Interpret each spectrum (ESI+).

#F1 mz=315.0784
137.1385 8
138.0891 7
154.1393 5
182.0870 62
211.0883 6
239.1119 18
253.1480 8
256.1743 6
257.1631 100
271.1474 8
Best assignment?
Best ion formula, uncertain: C10H16N2NaO8+. This scan alone may not settle the call. Much of the strong signal is not assigned to this ion. tR 2.2 min.

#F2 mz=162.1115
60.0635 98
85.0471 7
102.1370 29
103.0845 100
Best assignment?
The ion is C7H16NO3+. This scan alone may not settle the call. Much of the strong signal is not assigned to this ion. tR 2.2 min.

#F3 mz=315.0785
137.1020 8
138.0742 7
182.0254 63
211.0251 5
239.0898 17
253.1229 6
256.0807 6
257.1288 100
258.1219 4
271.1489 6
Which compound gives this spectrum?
The ion is C10H16N2NaO8+. This scan alone may not settle the call. Much of the strong signal is not assigned to this ion. tR 2.2 min.

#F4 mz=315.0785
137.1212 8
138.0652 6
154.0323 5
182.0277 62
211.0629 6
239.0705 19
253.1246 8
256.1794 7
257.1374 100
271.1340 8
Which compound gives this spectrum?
Best ion formula, uncertain: C10H16N2NaO8+. This scan alone may not settle the call. Much of the strong signal is not assigned to this ion. tR 2.1 min.

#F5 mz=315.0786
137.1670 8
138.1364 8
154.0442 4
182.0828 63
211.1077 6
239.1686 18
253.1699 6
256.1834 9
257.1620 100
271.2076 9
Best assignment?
Best ion formula, uncertain: C10H16N2NaO8+. This scan alone may not settle the call. Much of the strong signal is not assigned to this ion. tR 2.2 min.

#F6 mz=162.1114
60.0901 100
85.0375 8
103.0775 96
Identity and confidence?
Best ion formula, uncertain: C7H16NO3+. This scan alone may not settle the call. Much of the strong signal is not assigned to this ion. tR 2.2 min.

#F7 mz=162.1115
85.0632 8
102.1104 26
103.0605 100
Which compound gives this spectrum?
Best ion formula, uncertain: C7H16NO3+. This scan alone may not settle the call. Much of the strong signal is not assigned to this ion. tR 2.2 min.

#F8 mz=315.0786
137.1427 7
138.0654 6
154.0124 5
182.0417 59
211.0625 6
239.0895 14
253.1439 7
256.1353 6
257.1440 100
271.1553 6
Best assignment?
Best ion formula, uncertain: C10H16N2NaO8+. This scan alone may not settle the call. Much of the strong signal is not assigned to this ion. tR 2.2 min.

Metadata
Source: Homo sapiens
Acquired on: LTQ Orbitrap Velos (Thermo Scientific)
Material: maternal plasma
Title: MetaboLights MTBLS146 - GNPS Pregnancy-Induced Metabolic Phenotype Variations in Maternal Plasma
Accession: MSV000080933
